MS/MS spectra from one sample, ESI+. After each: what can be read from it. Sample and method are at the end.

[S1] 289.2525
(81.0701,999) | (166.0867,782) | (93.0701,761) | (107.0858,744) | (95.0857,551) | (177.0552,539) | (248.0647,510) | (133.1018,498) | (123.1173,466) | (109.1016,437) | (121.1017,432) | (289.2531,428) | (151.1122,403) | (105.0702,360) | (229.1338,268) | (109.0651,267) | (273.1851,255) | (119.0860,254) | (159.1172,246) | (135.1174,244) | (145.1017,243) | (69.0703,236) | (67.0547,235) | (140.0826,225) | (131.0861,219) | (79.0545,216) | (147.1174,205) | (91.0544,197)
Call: Low-mass fragments fit 159.1172 C12H15+, 151.1122 C10H15O+, 147.1174 C11H15+, 145.1017 C11H13+, 135.1174 C10H15+, 133.1018 C10H13+, 131.0861 C10H11+, 123.1173 C9H15+, 121.1017 C9H13+, 119.0860 C9H11+, 109.1016 C8H13+, 109.0651 C7H9O+, 107.0858 C8H11+, 105.0702 C8H9+, 95.0857 C7H11+, 93.0701 C7H9+, 91.0544 C7H7+, 81.0701 C6H9+, 79.0545 C6H7+, 69.0703 C5H9+, 67.0547 C5H7+. Possible markers: 91.0544 (benzyl or tropylium). tR 190 s.

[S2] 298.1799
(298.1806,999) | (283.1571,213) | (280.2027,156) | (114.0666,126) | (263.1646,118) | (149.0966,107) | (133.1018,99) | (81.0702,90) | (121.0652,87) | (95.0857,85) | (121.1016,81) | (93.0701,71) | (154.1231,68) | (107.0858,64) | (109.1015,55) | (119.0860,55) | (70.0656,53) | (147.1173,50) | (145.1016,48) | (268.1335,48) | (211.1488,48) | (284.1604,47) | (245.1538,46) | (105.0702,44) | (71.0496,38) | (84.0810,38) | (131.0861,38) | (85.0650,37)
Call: Low-mass fragments fit 154.1231 C9H16NO+, 149.0966 C10H13O+, 147.1173 C11H15+, 145.1016 C11H13+, 133.1018 C10H13+, 131.0861 C10H11+, 121.1016 C9H13+, 121.0652 C8H9O+, 119.0860 C9H11+, 109.1015 C8H13+, 107.0858 C8H11+, 105.0702 C8H9+, 95.0857 C7H11+, 93.0701 C7H9+, 85.0650 C5H9O+, 84.0810 C5H10N+, 81.0702 C6H9+, 71.0496 C4H7O+, 70.0656 C4H8N+. Possible markers: 84.0810 (lysine or pipecolate immonium), 70.0656 (proline immonium). tR 190 s.

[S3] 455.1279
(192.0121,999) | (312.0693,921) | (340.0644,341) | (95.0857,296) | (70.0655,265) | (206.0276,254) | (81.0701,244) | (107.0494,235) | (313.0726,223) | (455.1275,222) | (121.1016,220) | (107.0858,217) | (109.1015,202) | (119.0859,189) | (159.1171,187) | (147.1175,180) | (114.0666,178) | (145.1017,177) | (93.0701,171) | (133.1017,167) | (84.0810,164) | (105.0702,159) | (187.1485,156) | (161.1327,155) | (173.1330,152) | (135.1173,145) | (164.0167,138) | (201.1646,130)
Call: Ranked ion formulas (unconfirmed): C23H23N2O6S+, score 0.68. The first would be C23H22N2O6S as [M+H]+. If C23H23N2O6S+: peaks explained: 340.0644 C18H14NO4S+, 312.0693 C17H14NO3S+, 206.0276 C10H8NO2S+, 192.0121 C9H6NO2S+, 173.1330 C13H17+, 164.0167 C8H6NOS+, 161.1327 C12H17+, 159.1171 C12H15+, 147.1175 C11H15+, 145.1017 C11H13+, 135.1173 C10H15+, 133.1017 C10H13+, 121.1016 C9H13+, 119.0859 C9H11+, 109.1015 C8H13+, 107.0858 C8H11+, 107.0494 C7H7O+, 105.0702 C8H9+, 95.0857 C7H11+, 93.0701 C7H9+, 84.0810 C5H10N+, 81.0701 C6H9+, 70.0655 C4H8N+. tR 236 s.

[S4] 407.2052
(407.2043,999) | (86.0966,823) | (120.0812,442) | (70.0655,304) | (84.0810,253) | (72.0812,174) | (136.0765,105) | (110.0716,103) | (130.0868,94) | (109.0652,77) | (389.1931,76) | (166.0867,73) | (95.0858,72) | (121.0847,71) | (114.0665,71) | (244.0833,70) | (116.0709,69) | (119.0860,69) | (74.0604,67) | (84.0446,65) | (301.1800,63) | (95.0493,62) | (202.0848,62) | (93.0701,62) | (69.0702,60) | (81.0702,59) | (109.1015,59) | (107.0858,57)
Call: Low-mass fragments fit 136.0765 C8H10NO+, 130.0868 C6H12NO2+, 120.0812 C8H10N+, 119.0860 C9H11+, 116.0709 C5H10NO2+, 114.0665 C4H8N3O+, 110.0716 C5H8N3+, 109.1015 C8H13+, 109.0652 C7H9O+, 107.0858 C8H11+, 95.0858 C7H11+, 95.0493 C6H7O+, 93.0701 C7H9+, 86.0966 C5H12N+, 84.0810 C5H10N+, 84.0446 C4H6NO+, 81.0702 C6H9+, 74.0604 C3H8NO+, 72.0812 C4H10N+, 70.0655 C4H8N+, 69.0702 C5H9+. Possible markers: 120.0812 (phenylalanine immonium), 86.0966 (leucine or isoleucine immonium), 84.0810 (lysine or pipecolate immonium). Ranked ion formulas (unconfirmed): C18H27N6O5+, score 0.14. tR 160 s.

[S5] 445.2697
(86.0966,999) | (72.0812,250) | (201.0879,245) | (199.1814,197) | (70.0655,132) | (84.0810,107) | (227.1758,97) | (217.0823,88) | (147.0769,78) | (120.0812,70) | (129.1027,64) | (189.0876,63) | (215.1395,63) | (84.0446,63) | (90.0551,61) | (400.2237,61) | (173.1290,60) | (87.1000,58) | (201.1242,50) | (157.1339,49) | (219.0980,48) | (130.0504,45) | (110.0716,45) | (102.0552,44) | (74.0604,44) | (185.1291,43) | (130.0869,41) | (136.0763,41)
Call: Ranked ion formulas (unconfirmed): C25H37N2O5+, score 0.59. If C25H37N2O5+: assigned ions: 227.1758 C12H23N2O2+, 219.0980 C8H15N2O5+, 217.0823 C8H13N2O5+, 215.1395 C10H19N2O3+, 201.1242 C9H17N2O3+, 201.0879 C8H13N2O4+, 199.1814 C11H23N2O+, 189.0876 C7H13N2O4+, 185.1291 C9H17N2O2+, 173.1290 C8H17N2O2+, 157.1339 C8H17N2O+, 147.0769 C5H11N2O3+, 136.0763 C8H10NO+, 130.0869 C6H12NO2+, 130.0504 C5H8NO3+, 129.1027 C6H13N2O+, 120.0812 C8H10N+, 102.0552 C4H8NO2+, 90.0551 C3H8NO2+, 86.0966 C5H12N+, 84.0810 C5H10N+, 84.0446 C4H6NO+, 74.0604 C3H8NO+, 72.0812 C4H10N+, 70.0655 C4H8N+. tR 110 s.

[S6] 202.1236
(202.1235,999) C13H16NO+ precursor | (174.0919,274) C11H12NO+ loss of C2H4 | (139.9828,39) | (162.0552,32) | (175.0951,31) | (86.0965,21) C5H12N+ loss of C8H4O | (138.0556,12) | (126.0554,11) | (81.0702,10) | (132.1023,10) | (95.0857,9) | (143.0860,9)
Call: C13H16NO+; most likely C13H15NO as [M+H]+. No structure assigned. tR 204 s.

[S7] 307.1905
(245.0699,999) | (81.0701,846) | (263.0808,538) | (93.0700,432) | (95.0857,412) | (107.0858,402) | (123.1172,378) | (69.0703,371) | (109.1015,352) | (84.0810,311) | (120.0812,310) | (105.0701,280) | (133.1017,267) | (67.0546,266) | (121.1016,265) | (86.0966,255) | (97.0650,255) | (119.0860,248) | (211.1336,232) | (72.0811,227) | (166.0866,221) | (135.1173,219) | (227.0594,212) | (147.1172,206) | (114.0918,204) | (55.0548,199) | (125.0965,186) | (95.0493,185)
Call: Low-mass fragments fit 147.1172 C11H15+, 135.1173 C10H15+, 133.1017 C10H13+, 125.0965 C8H13O+, 123.1172 C9H15+, 121.1016 C9H13+, 120.0812 C8H10N+, 119.0860 C9H11+, 114.0918 C6H12NO+, 109.1015 C8H13+, 107.0858 C8H11+, 105.0701 C8H9+, 97.0650 C6H9O+, 95.0857 C7H11+, 95.0493 C6H7O+, 93.0700 C7H9+, 86.0966 C5H12N+, 84.0810 C5H10N+, 81.0701 C6H9+, 72.0811 C4H10N+, 69.0703 C5H9+, 67.0546 C5H7+, 55.0548 C4H7+. Possible markers: 120.0812 (phenylalanine immonium), 86.0966 (leucine or isoleucine immonium), 84.0810 (lysine or pipecolate immonium). tR 164 s.

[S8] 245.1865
(86.0966,999) C5H12N+ loss of C7H13NO3 | (163.1484,259) | (209.1543,152) | (107.0858,127) C8H11+ loss of C4H14N2O3 | (227.1646,71) | (191.1437,67) | (121.1017,64) C9H13+ loss of C3H12N2O3 | (69.0703,56) C5H9+ loss of C7H16N2O3 | (87.1000,50) | (153.0914,48) C9H13O2+ loss of C3H12N2O | (109.1015,43) C8H13+ loss of C4H12N2O3 | (132.1025,39) | (83.0858,39) | (93.0701,39) | (164.1519,36) | (188.0714,34) | (228.1591,33) | (245.1866,32) C12H25N2O3+ precursor | (81.0702,30)
Call: Tentatively Leucylleucine, CC(C)CC(N)C(=O)NC(CC(C)C)C(=O)O or a related isomer (C12H24N2O3, [M+H]+). Likely class: Carboxylic acids and derivatives. tR 150 s.
Chance of each structure for C12H24N2O3 [M+H]+: Leucylleucine, CC(C)CC(N)C(=O)NC(CC(C)C)C(=O)O, p=0.07; H-Leu-Ile-OH, CCC(C)C(NC(=O)C(N)CC(C)C)C(=O)O, p=0.05; Isoleucylisoleucine, CCC(C)C(N)C(=O)NC(C(=O)O)C(C)CC, p=0.04; none of these, p=0.84

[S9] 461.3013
(84.0810,999) C5H10N+ | (337.1762,832) C17H25N2O5+ loss of C9H16 | (274.1441,825) C16H20NO3+ loss of C10H21NO2 | (393.2389,526) C21H33N2O5+ loss of C5H8 | (130.0868,452) C6H12NO2+ | (69.0703,273) C5H9+ | (461.3026,213) C26H41N2O5+ precursor | (375.2285,203) C21H31N2O4+ loss of C5H10O | (405.2387,195) C22H33N2O5+ loss of C4H8 | (338.1798,181) | (119.0859,171) C9H11+ | (133.0654,161) C9H9O+ | (86.0966,157) C5H12N+ | (275.1475,142) | (394.2422,139) | (208.0972,134) C11H14NO3+ | (128.0710,118) C6H10NO2+ | (95.0856,112) C7H11+ | (269.2228,103) C15H29N2O2+ loss of C11H12O3 | (255.1705,95) C13H23N2O3+ | (107.0858,94) C8H11+ | (443.2909,84) C26H39N2O4+ loss of H2O | (166.1592,80) C11H20N+ | (137.0463,78) | (319.1656,75) C17H23N2O4+ loss of C9H18O | (291.1705,75) C16H23N2O3+ loss of C10H18O2 | (93.0701,74) C7H9+ | (81.0701,74) C6H9+
Call: C26H41N2O5+; most likely C26H40N2O5 as [M+H]+. No structure assigned. tR 241 s.

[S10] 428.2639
(86.0966,999) | (118.0867,835) | (81.0702,560) C6H9+ | (93.0701,498) C7H9+ | (70.0655,479) | (119.0861,443) C9H11+ | (67.0547,430) C5H7+ | (95.0857,428) C7H11+ | (105.0702,426) C8H9+ | (107.0858,415) C8H11+ | (114.0666,393) | (116.0711,391) | (133.1018,352) C10H13+ | (79.0545,336) C6H7+ | (91.0544,328) C7H7+ | (131.0862,318) C10H11+ | (279.2322,312) C18H31O2+ loss of C4H7NO5 | (84.0810,308) | (109.1015,308) C8H13+ | (69.0703,299) C5H9+ | (97.0650,295) C6H9O+ | (95.0493,294) C6H7O+ | (117.0703,288) C9H9+ | (71.0495,285) C4H7O+ | (135.0811,268) C9H11O+ | (81.0337,257) C5H5O+ | (113.0600,254) C6H9O2+ | (215.1393,248)
Call: Composition C22H38NO7+; not identified further. This scan alone may not settle the call. tR 198 s.

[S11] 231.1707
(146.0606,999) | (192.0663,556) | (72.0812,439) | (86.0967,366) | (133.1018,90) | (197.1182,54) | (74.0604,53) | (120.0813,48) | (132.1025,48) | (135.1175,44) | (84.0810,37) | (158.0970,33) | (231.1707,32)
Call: C11H23N2O3+; most likely C11H22N2O3 as [M+H]+. No structure assigned. Much of the strong signal is not assigned to this ion. tR 120 s.

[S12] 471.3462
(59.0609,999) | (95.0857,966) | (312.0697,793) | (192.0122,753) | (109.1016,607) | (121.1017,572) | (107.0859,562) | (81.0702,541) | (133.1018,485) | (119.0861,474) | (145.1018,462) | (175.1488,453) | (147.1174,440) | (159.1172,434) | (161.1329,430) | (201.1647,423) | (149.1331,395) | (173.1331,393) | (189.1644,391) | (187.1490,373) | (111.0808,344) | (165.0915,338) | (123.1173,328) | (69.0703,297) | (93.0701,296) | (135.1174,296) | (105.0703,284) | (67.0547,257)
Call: Low-mass fragments fit 173.1331 C13H17+, 161.1329 C12H17+, 159.1172 C12H15+, 149.1331 C11H17+, 147.1174 C11H15+, 145.1018 C11H13+, 135.1174 C10H15+, 133.1018 C10H13+, 123.1173 C9H15+, 121.1017 C9H13+, 119.0861 C9H11+, 111.0808 C7H11O+, 109.1016 C8H13+, 107.0859 C8H11+, 105.0703 C8H9+, 95.0857 C7H11+, 93.0701 C7H9+, 81.0702 C6H9+, 69.0703 C5H9+, 67.0547 C5H7+, 59.0609 C2H7N2+. tR 287 s.

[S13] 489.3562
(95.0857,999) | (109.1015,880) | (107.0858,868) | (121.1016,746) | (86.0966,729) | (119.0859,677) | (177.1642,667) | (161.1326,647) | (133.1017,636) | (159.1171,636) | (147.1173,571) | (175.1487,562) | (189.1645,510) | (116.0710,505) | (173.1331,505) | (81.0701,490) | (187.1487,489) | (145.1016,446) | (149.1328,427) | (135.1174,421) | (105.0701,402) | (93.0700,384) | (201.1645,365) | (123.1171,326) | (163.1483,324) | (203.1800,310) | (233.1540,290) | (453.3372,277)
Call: Low-mass fragments fit 173.1331 C13H17+, 163.1483 C12H19+, 161.1326 C12H17+, 159.1171 C12H15+, 149.1328 C11H17+, 147.1173 C11H15+, 145.1016 C11H13+, 135.1174 C10H15+, 133.1017 C10H13+, 123.1171 C9H15+, 121.1016 C9H13+, 119.0859 C9H11+, 116.0710 C5H10NO2+, 109.1015 C8H13+, 107.0858 C8H11+, 105.0701 C8H9+, 95.0857 C7H11+, 93.0700 C7H9+, 86.0966 C5H12N+, 81.0701 C6H9+. Possible markers: 86.0966 (leucine or isoleucine immonium). tR 273 s.

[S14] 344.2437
(57.0704,999) C4H9+ | (136.1127,517) C9H14N+ | (119.0860,502) C9H11+ | (127.1122,499) C8H15O+ | (81.0701,487) C6H9+ | (82.0654,485) C5H8N+ | (147.1174,464) C11H15+ loss of C7H19NO5 | (148.1127,451) C10H14N+ loss of C8H20O5 | (109.1015,448) C8H13+ | (95.0857,436) C7H11+ | (308.2585,420) | (107.0858,415) C8H11+ | (121.1016,394) C9H13+ | (67.0547,388) C5H7+ | (93.0700,368) C7H9+ | (131.0862,367) C10H11+ | (105.0702,329) C8H9+ | (91.0543,320) C7H7+ | (133.1018,310) C10H13+ | (69.0703,293) C5H9+ | (135.1174,249) C10H15+ | (273.1850,242) C18H25O2+ loss of H9NO3 | (291.1956,242) C18H27O3+ loss of 2 H2O + NH3 | (79.0545,230) C6H7+ | (113.0599,223) C6H9O2+ | (95.0493,217) C6H7O+ | (157.1014,194) C12H13+ loss of C6H21NO5 | (145.1019,191) C11H13+ loss of C7H21NO5
Call: Ion formula probably C18H34NO5+. tR 206 s.

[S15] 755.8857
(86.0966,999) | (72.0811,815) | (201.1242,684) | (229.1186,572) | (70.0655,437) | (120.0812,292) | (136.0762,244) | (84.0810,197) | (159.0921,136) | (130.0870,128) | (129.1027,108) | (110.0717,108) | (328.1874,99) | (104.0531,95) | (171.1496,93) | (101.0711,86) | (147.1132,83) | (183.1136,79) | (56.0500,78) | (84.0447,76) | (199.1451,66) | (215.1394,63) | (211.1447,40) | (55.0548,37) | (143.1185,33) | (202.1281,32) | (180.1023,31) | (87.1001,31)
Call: Low-mass fragments fit 171.1496 C9H19N2O+, 159.0921 C10H11N2+, 147.1132 C6H15N2O2+, 136.0762 C8H10NO+, 130.0870 C6H12NO2+, 129.1027 C6H13N2O+, 120.0812 C8H10N+, 110.0717 C5H8N3+, 101.0711 C4H9N2O+, 86.0966 C5H12N+, 84.0810 C5H10N+, 84.0447 C4H6NO+, 72.0811 C4H10N+, 70.0655 C4H8N+, 56.0500 C3H6N+. Possible markers: 136.0762 (tyrosine immonium), 120.0812 (phenylalanine immonium), 84.0810 (lysine or pipecolate immonium). tR 207 s.

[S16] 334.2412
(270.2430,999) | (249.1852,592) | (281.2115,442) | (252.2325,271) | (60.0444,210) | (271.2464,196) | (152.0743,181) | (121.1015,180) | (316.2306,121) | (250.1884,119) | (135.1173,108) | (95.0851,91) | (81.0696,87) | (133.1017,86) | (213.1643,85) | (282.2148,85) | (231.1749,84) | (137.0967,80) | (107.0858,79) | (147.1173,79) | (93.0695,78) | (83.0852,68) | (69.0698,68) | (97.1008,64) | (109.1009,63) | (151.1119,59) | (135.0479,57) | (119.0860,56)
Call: Mass differences fit H2O to 316.2306. Low-mass fragments fit 133.1017 C10H13+, 121.1015 C9H13+, 119.0860 C9H11+, 109.1009 C8H13+, 107.0858 C8H11+, 83.0852 C6H11+, 81.0696 C6H9+, 69.0698 C5H9+, 60.0444 C2H6NO+. Ranked ion formulas (unconfirmed): C17H36NO3S+, score 0.29. tR 269 s.

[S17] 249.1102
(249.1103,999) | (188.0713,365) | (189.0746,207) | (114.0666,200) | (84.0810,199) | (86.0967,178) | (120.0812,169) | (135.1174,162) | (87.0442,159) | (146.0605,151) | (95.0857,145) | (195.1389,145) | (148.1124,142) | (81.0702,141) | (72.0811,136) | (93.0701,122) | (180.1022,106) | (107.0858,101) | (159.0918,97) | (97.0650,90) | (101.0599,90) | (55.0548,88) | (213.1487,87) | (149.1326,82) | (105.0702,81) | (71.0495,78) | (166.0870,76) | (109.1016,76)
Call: Low-mass fragments fit 159.0918 C10H11N2+, 149.1326 C11H17+, 135.1174 C10H15+, 120.0812 C8H10N+, 114.0666 C4H8N3O+, 109.1016 C8H13+, 107.0858 C8H11+, 105.0702 C8H9+, 101.0599 C5H9O2+, 97.0650 C6H9O+, 95.0857 C7H11+, 93.0701 C7H9+, 87.0442 C4H7O2+, 86.0967 C5H12N+, 84.0810 C5H10N+, 81.0702 C6H9+, 72.0811 C4H10N+, 71.0495 C4H7O+, 55.0548 C4H7+. Possible markers: 159.0918 (tryptophan immonium), 120.0812 (phenylalanine immonium), 86.0967 (leucine or isoleucine immonium). tR 136 s.

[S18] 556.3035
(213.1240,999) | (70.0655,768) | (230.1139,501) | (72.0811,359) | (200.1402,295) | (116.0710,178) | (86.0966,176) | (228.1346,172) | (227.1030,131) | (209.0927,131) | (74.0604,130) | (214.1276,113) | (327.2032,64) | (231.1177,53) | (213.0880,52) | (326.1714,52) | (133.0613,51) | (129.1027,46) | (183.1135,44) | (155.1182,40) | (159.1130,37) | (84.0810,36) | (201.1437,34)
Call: Low-mass fragments fit 116.0710 C5H10NO2+, 86.0966 C5H12N+, 74.0604 C3H8NO+, 72.0811 C4H10N+, 70.0655 C4H8N+. Possible markers: 86.0966 (leucine or isoleucine immonium), 70.0655 (proline immonium). Ranked ion formulas (unconfirmed): C30H42N3O7+, score 0.11. tR 107 s.

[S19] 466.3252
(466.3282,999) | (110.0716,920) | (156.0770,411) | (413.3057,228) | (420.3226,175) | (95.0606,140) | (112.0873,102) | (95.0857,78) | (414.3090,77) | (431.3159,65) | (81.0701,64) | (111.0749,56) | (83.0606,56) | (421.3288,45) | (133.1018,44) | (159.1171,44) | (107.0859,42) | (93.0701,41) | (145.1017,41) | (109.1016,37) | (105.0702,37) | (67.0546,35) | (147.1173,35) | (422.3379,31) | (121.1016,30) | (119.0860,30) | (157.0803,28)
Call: Low-mass fragments fit 156.0770 C6H10N3O2+, 112.0873 C5H10N3+, 110.0716 C5H8N3+, 95.0857 C7H11+, 95.0606 C5H7N2+, 83.0606 C4H7N2+, 81.0701 C6H9+. Possible markers: 110.0716 (histidine immonium). tR 228 s.

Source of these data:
Organism or sample type: Mus musculus
MS platform: Q-Exactive
Preparation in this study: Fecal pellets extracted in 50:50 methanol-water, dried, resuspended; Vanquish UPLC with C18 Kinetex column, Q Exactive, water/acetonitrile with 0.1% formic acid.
Sample metadata: material: feces
Project: assorted dataset
